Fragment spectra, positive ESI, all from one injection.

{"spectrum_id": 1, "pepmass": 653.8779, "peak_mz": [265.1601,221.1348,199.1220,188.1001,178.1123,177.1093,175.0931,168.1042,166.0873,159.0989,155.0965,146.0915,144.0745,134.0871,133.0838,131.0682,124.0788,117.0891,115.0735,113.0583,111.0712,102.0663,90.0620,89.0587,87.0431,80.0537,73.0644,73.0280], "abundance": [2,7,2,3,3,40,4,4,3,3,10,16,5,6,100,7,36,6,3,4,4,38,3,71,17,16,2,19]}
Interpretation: Low-mass fragments fit 89.0587 C4H9O2+, 87.0431 C4H7O2+, 73.0280 C3H5O2+. No confident formula. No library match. Elutes at 316 s.

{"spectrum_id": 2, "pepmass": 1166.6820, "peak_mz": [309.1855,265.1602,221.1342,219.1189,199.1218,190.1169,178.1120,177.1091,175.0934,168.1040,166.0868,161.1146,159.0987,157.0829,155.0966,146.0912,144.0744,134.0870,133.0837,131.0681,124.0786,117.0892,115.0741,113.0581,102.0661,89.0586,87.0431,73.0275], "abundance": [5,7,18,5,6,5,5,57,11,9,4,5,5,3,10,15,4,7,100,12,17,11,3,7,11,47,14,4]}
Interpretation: Low-mass fragments fit 146.0912 C5H12N3O2+, 89.0586 C4H9O2+, 87.0431 C4H7O2+. No confident formula. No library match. Elutes at 328 s.

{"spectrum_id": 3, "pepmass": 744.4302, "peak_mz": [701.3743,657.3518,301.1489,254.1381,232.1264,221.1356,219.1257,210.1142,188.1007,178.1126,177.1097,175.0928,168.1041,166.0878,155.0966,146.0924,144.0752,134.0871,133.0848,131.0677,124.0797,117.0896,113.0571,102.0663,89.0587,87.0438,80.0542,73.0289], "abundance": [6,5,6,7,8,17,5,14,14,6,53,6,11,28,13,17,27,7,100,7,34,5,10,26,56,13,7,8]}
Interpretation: Low-mass fragments fit 89.0587 C4H9O2+, 87.0438 C4H7O2+, 73.0289 C3H5O2+. No confident formula. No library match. Elutes at 341 s.

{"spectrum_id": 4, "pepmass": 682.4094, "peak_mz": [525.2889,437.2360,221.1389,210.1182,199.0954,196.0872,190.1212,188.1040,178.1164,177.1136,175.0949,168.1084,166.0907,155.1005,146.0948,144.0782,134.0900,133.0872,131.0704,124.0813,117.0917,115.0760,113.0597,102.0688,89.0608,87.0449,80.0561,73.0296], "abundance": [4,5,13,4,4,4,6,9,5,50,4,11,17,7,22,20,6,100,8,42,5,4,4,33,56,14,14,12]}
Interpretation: Low-mass fragments fit 89.0608 C4H9O2+, 87.0449 C4H7O2+, 73.0296 C3H5O2+. No confident formula. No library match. Elutes at 343 s.

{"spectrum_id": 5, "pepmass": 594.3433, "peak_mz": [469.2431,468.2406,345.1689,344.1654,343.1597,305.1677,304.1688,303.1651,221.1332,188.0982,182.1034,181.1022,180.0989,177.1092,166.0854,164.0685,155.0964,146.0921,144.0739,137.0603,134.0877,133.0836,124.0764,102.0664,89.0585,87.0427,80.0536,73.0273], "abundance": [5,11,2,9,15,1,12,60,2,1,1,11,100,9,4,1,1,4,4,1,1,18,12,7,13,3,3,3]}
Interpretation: Best ion formula, uncertain: C33H45N4O6+. What was isolated is the M+1 isotope of that ion. Estimated probability 0.71. Elutes at 347 s.

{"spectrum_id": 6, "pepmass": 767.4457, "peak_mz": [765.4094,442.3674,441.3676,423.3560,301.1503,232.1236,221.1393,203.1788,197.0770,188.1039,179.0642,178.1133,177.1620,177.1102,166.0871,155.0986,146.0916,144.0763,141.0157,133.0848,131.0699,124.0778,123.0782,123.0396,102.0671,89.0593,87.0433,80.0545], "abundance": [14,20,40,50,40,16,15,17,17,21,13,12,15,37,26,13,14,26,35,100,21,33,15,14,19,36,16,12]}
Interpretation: Low-mass fragments fit 89.0593 C4H9O2+, 87.0433 C4H7O2+. No confident formula. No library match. Elutes at 357 s.

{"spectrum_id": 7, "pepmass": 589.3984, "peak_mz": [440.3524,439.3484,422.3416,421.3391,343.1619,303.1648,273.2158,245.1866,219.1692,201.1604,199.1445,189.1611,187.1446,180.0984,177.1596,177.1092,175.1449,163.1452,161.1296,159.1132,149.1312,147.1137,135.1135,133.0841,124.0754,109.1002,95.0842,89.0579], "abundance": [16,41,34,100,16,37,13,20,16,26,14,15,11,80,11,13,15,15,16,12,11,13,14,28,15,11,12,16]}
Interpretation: No confident formula. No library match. Elutes at 358 s.

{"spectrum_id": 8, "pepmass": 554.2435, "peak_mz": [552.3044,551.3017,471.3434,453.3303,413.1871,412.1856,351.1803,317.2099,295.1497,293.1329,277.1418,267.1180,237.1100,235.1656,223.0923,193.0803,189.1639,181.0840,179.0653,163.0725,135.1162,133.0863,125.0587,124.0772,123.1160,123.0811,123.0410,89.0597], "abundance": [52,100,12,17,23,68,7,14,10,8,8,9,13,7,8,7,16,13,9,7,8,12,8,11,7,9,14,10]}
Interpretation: Low-mass fragments fit 124.0772 C7H10NO+, 89.0597 C4H9O2+. No confident formula. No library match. Elutes at 370 s.

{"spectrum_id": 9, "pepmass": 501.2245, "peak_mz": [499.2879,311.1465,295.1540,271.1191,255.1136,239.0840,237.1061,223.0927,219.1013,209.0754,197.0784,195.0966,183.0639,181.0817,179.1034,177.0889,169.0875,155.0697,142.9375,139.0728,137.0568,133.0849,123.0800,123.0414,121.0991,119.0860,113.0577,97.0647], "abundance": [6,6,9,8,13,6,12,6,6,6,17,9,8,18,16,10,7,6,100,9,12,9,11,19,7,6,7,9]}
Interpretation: Low-mass fragments fit 119.0860 C9H11+. No confident formula. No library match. Elutes at 370 s.

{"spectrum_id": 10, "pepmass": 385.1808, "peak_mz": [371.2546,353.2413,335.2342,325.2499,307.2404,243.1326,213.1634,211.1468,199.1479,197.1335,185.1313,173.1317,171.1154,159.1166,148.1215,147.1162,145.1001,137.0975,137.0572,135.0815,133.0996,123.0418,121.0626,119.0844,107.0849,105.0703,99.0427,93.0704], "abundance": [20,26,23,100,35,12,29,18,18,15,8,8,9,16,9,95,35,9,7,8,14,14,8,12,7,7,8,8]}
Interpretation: Low-mass fragments fit 105.0703 C8H9+, 93.0704 C7H9+. No confident formula. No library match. Elutes at 371 s.

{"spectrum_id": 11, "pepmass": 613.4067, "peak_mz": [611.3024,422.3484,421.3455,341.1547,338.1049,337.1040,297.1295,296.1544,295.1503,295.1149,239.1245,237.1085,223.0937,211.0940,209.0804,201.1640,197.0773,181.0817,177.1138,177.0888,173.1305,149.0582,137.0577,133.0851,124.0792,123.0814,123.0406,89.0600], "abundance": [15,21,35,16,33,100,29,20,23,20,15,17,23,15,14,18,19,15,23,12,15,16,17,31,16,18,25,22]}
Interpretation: Low-mass fragments fit 89.0600 C4H9O2+. No confident formula. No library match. Elutes at 390 s.

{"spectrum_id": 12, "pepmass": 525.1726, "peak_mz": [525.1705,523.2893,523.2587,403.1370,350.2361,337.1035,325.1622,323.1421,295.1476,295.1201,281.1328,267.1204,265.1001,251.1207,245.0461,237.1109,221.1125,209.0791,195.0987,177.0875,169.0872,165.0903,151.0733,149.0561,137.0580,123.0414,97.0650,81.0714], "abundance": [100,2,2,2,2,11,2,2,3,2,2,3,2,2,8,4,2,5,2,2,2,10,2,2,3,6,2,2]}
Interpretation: Low-mass fragments fit 81.0714 C6H9+. Ranked ion formulas (unconfirmed): C23H29N2O12+, score 0.15. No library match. Elutes at 397 s.

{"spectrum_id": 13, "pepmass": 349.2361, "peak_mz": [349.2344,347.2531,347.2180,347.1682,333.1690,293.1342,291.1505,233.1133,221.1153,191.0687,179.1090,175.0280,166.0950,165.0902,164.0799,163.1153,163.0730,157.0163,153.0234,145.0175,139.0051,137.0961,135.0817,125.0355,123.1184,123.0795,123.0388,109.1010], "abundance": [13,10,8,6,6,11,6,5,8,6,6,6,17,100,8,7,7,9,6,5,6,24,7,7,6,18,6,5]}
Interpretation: The ion is C21H33O4+. This scan alone may not settle the call. Estimated probability 0.91. Elutes at 409 s.
Chance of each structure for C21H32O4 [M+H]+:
- 32% 7'-Carboxy-alpha-chromanol, Cc1c(C)c2c(c(C)c1O)CCC(C)(CCCC(C)CCC(=O)O)O2
- 68% other

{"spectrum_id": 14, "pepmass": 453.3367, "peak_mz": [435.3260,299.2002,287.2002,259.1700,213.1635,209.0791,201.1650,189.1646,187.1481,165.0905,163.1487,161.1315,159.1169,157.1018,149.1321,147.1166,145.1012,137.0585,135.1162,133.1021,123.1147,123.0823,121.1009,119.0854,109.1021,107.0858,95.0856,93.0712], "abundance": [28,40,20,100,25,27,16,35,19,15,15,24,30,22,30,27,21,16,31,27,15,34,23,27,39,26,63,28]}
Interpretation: Mass differences fit H2O to 435.3260. Best ion formula, uncertain: C30H45O3+. Estimated probability 0.80. Elutes at 431 s.

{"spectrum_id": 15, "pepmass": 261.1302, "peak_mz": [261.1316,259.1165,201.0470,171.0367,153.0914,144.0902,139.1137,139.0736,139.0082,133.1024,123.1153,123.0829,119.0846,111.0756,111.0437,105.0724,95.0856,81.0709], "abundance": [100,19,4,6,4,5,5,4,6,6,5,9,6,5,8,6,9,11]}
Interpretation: Low-mass fragments fit 139.1137 C9H15O+, 81.0709 C6H9+. No confident formula. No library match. Elutes at 434 s.

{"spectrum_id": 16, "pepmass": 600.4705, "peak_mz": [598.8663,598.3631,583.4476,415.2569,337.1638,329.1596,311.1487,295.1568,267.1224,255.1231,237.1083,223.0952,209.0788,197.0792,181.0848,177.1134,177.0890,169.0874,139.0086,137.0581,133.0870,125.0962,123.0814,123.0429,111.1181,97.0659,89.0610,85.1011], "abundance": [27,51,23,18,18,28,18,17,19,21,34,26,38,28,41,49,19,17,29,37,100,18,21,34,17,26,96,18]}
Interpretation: Mass differences fit NH3 to 583.4476. [M+NH4]+ of C30H62O10; a weak lead is Polidocanol, CCCCCCCCCCCCOCCOCCOCCOCCOCCOCCOCCOCCOCCO or something close to it. Class: Organooxygen compounds. Estimated probability 0.58. Elutes at 450 s.
Chance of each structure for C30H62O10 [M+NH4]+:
- 58% Polidocanol, CCCCCCCCCCCCOCCOCCOCCOCCOCCOCCOCCOCCOCCO
- 5% CCCCCCOCCOCCOCCOCCOCCOCCOCCOCCOCCOCCCCCC
- 5% CCCCCCCCOCCOCCOCCOCCOCCOCCOCCOCCOCCOCCCC
- 3% CCCCCCCOCCOCCOCCOCCOCCOCCOCCOCCOCCOCCCCC
- 3% CCCCCCCCCCCCC(O)COCCOCCOCCOCCOCCOCCOCCOCCO
- 26% other

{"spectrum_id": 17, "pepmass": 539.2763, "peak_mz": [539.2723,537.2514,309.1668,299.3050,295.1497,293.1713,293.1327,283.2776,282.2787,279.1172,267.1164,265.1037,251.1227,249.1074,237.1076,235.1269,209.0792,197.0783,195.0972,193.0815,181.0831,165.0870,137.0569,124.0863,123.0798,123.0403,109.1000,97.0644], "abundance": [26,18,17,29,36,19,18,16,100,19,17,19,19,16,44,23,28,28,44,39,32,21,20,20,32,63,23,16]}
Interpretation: Ranked ion formulas (unconfirmed): C27H43N2O7S+, score 0.08. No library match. Elutes at 640 s.

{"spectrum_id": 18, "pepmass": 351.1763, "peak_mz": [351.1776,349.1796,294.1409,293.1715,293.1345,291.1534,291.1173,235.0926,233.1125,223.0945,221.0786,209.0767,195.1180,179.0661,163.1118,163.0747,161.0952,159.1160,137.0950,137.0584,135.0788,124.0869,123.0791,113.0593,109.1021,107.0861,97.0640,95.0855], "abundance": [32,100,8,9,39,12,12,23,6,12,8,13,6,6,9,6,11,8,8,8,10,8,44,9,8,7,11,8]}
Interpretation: Mass differences fit C2H4O2 to 291.1534. Best ion formula, uncertain: C17H28NaO6+. The call may need more than this one scan. Estimated probability 0.68. Elutes at 695 s.

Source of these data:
Organism: Homo sapiens
Mass spectrometer: maXis
This injection: material: feces (swab extract); extract: 90% ethanol, resuspended in 50% methanol; method: C18 RP-UHPLC, positive ESI, Bruker maXis Impact HD
Study: feeding study
